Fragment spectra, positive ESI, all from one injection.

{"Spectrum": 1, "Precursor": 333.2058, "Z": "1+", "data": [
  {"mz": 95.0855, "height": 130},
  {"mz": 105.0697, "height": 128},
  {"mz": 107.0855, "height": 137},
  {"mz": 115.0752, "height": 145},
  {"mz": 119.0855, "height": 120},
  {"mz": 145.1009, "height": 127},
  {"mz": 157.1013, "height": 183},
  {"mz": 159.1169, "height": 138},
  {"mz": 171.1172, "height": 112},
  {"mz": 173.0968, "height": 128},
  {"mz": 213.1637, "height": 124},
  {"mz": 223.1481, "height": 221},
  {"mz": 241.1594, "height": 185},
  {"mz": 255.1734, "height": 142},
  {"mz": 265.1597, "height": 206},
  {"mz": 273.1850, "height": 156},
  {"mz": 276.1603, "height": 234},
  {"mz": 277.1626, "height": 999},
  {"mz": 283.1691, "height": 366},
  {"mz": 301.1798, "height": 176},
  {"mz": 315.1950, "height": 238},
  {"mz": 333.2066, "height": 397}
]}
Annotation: The ion is C20H29O4+. Confidence 1.00. Retention 10.1 min.
Annotated peaks: 95.0855: C7H11+; 105.0697: C8H9+; 107.0855: C8H11+; 115.0752: C6H11O2+; 119.0855: C9H11+; 145.1009: C11H13+; 157.1013: C12H13+; 159.1169: C12H15+; 171.1172: C13H15+; 173.0968: C12H13O+; 213.1637: C16H21+; 223.1481: C17H19+; 241.1594: C17H21O+ (C3H8O3 lost); 255.1734: C18H23O+ (C2H6O3 lost); 265.1597: C19H21O+ (CH8O3 lost); 273.1850: C18H25O2+ (C2H4O2 lost); 283.1691: C19H23O2+ (CH6O2 lost); 301.1798: C19H25O3+ (CH4O lost); 315.1950: C20H27O3+ (H2O lost); 333.2066: C20H29O4+ (precursor)

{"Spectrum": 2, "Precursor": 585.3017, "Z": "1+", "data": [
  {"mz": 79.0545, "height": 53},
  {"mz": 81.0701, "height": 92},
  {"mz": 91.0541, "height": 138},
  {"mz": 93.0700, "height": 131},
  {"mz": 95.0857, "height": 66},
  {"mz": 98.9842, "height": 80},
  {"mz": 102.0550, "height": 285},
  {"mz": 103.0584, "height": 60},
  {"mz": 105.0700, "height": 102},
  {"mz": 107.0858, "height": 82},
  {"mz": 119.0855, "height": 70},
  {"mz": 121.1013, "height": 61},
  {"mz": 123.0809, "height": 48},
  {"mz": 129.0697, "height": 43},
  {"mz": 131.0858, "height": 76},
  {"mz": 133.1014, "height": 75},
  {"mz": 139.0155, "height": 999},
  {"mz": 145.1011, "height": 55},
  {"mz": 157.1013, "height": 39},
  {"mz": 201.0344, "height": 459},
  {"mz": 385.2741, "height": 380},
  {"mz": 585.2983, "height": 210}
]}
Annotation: Small ions: 145.1011 C11H13+, 133.1014 C10H13+, 131.0858 C10H11+, 121.1013 C9H13+, 119.0855 C9H11+, 107.0858 C8H11+, 105.0700 C8H9+, 102.0550 C4H8NO2+, 95.0857 C7H11+, 93.0700 C7H9+, 91.0541 C7H7+, 81.0701 C6H9+, 79.0545 C6H7+. No formula scored well. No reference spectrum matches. Retention 10.0 min.

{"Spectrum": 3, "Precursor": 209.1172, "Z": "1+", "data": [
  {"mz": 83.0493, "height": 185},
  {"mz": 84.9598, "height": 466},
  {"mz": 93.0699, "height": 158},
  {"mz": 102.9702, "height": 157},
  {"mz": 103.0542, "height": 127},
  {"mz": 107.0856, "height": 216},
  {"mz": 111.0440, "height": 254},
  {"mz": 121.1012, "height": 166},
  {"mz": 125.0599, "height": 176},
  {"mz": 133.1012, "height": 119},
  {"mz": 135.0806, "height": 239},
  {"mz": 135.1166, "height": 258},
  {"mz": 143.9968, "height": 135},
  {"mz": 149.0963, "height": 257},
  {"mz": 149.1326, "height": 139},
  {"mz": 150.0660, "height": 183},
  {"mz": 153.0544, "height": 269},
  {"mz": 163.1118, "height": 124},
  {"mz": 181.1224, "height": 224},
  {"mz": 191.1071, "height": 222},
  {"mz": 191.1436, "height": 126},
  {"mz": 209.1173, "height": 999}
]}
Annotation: The ion is C12H17O3+. Confidence 0.99. Retention 10.1 min.
Annotated peaks: 83.0493: C5H7O+; 93.0699: C7H9+; 103.0542: C8H7+; 107.0856: C8H11+; 111.0440: C6H7O2+ (C6H10O lost); 121.1012: C9H13+ (C3H4O3 lost); 125.0599: C7H9O2+ (C5H8O lost); 133.1012: C10H13+ (C2H4O3 lost); 135.0806: C9H11O+ (C3H6O2 lost); 135.1166: C10H15+ (C2H2O3 lost); 149.0963: C10H13O+ (C2H4O2 lost); 153.0544: C8H9O3+ (C4H8 lost); 163.1118: C11H15O+ (CH2O2 lost); 181.1224: C11H17O2+ (CO lost); 191.1071: C12H15O2+ (H2O lost); 209.1173: C12H17O3+ (precursor)

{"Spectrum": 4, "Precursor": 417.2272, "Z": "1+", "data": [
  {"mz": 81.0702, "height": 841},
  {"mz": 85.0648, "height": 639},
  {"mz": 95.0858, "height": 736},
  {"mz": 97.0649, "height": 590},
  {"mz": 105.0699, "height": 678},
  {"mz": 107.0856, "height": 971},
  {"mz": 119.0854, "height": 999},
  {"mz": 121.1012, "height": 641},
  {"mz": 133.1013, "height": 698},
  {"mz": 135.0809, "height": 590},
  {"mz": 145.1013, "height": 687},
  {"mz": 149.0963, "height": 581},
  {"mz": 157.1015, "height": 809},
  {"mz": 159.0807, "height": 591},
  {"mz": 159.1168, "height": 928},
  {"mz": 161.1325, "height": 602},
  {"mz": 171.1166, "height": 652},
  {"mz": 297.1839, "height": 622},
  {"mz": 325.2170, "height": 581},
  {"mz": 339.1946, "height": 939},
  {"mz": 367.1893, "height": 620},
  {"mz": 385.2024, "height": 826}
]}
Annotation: C24H33O6+; most likely C24H32O6 as [M+H]+. No structure assigned. Confidence 0.83. Retention 9.9 min.
Candidates for C24H32O6 [M+H]+, with the chance of each: 0.19 Asperterpene F, C=C1CC2C3(C)CCC(=O)C(C)(C)C3C(=O)C(O)C2(C)C2C(=O)OC(C)C(=O)C12C; 0.07 C=C1CC23CC1(CC)CCC2C12CCC(OC(C)=O)C(C)(C(=O)O1)C2C3C(=O)OC; 0.74 not listed
Annotated peaks: 81.0702: C6H9+; 85.0648: C5H9O+; 95.0858: C7H11+; 97.0649: C6H9O+; 105.0699: C8H9+; 107.0856: C8H11+; 119.0854: C9H11+; 121.1012: C9H13+; 133.1013: C10H13+; 135.0809: C9H11O+; 145.1013: C11H13+; 149.0963: C10H13O+; 157.1015: C12H13+; 159.0807: C11H11O+; 159.1168: C12H15+; 161.1325: C12H17+; 171.1166: C13H15+; 297.1839: C20H25O2+; 325.2170: C22H29O2+ (C2H4O4 lost); 339.1946: C22H27O3+ (C2H6O3 lost); 367.1893: C23H27O4+ (CH6O2 lost); 385.2024: C23H29O5+ (CH4O lost)

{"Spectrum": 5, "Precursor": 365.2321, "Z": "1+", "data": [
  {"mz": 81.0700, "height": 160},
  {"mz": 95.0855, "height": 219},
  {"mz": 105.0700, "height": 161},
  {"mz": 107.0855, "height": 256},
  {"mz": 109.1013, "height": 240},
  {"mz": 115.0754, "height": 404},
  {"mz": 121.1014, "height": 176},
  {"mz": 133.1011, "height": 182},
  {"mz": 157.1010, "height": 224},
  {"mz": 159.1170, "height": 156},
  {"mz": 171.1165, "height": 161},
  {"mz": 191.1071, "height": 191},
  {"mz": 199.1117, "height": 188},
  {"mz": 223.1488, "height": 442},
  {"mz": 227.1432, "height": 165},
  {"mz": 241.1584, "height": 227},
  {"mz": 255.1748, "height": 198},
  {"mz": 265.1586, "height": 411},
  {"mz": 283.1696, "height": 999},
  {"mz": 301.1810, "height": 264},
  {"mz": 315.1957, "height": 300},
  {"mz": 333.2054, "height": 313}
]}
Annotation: C21H33O5+; most likely C21H32O5 as [M+H]+. No structure assigned. Confidence 0.85. Retention 10.2 min.
Annotated peaks: 81.0700: C6H9+; 95.0855: C7H11+; 105.0700: C8H9+; 107.0855: C8H11+; 109.1013: C8H13+; 115.0754: C6H11O2+; 121.1014: C9H13+; 133.1011: C10H13+; 157.1010: C12H13+; 159.1170: C12H15+; 171.1165: C13H15+; 191.1071: C12H15O2+; 199.1117: C14H15O+; 255.1748: C18H23O+; 265.1586: C19H21O+; 283.1696: C19H23O2+ (C2H10O3 lost); 315.1957: C20H27O3+ (CH6O2 lost); 333.2054: C20H29O4+ (CH4O lost)

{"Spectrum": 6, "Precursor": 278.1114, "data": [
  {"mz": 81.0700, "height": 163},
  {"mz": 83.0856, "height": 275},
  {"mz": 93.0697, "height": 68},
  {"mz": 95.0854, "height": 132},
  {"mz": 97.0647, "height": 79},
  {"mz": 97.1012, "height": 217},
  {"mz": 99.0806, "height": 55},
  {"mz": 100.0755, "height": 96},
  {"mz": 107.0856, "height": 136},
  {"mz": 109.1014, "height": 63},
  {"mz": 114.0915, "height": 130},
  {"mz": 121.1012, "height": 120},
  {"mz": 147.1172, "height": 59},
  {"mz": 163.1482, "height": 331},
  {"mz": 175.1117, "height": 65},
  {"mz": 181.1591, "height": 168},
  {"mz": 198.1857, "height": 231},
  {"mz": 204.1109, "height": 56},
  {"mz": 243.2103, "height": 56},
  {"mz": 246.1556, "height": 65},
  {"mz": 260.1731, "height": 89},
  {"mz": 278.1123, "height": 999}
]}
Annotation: Tentative composition C12H25BrNO+. Confidence 0.70. Retention 10.0 min.
Candidates for C12H24BrNO [M+H]+, with the chance of each: 0.37 12-bromododecanamide, NC(=O)CCCCCCCCCCCBr; 0.63 not listed
Annotated peaks: 81.0700: C6H9+; 83.0856: C6H11+; 93.0697: C7H9+; 95.0854: C7H11+; 97.0647: C6H9O+; 97.1012: C7H13+; 99.0806: C6H11O+; 100.0755: C5H10NO+; 107.0856: C8H11+; 109.1014: C8H13+; 114.0915: C6H12NO+; 121.1012: C9H13+; 198.1857: C12H24NO+ (HBr lost); 278.1123: C12H25BrNO+ (precursor)

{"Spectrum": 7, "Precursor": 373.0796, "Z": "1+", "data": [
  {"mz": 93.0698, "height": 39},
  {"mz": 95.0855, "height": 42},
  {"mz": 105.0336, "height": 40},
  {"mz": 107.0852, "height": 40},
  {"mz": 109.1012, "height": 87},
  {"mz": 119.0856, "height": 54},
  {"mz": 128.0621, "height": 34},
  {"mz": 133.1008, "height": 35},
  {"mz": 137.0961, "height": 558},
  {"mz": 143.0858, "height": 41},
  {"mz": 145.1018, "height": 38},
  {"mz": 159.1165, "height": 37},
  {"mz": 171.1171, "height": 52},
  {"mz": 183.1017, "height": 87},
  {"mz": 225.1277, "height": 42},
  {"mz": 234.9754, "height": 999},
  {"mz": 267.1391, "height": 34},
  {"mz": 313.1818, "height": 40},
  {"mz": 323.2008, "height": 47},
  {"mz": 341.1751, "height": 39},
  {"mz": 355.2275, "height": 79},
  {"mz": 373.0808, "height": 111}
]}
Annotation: Small ions: 171.1171 C13H15+, 137.0961 C9H13O+, 119.0856 C9H11+, 109.1012 C8H13+. Ranked ion formulas (unconfirmed): C15H18ClN2O7+, score 0.33; C20H22BrO2+, score 0.20. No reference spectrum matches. Retention 10.2 min.

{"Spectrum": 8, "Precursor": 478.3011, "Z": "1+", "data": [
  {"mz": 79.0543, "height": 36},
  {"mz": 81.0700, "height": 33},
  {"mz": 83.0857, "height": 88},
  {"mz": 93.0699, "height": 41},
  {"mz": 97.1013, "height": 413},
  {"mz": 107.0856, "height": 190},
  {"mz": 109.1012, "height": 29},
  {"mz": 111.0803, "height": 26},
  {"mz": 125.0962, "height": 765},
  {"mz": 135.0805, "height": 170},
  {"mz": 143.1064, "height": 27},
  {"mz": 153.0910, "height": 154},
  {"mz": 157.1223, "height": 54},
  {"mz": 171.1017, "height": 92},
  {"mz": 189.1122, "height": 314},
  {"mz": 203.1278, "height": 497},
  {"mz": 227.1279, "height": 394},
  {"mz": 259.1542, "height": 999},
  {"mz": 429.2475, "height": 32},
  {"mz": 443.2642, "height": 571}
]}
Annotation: Tentative composition C23H44NO9+. Retention 10.1 min.
Annotated peaks: 83.0857: C6H11+; 93.0699: C7H9+; 97.1013: C7H13+; 107.0856: C8H11+; 125.0962: C8H13O+; 135.0805: C9H11O+; 153.0910: C9H13O2+; 157.1223: C9H17O2+; 171.1017: C9H15O3+; 189.1122: C9H17O4+; 203.1278: C10H19O4+; 227.1279: C12H19O4+; 259.1542: C13H23O5+; 443.2642: C23H39O8+ (H2O + NH3 lost)

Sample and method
Source given for the study: environmental samples
MS platform: Q Exactive
Study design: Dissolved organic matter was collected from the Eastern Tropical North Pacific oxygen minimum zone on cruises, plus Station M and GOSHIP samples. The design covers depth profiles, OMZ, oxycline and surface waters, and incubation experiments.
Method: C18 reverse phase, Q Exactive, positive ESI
Extract: solid phase extraction (PPL), methanol
Material: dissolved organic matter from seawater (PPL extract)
Study: Lab ETNP 2017 and 2018
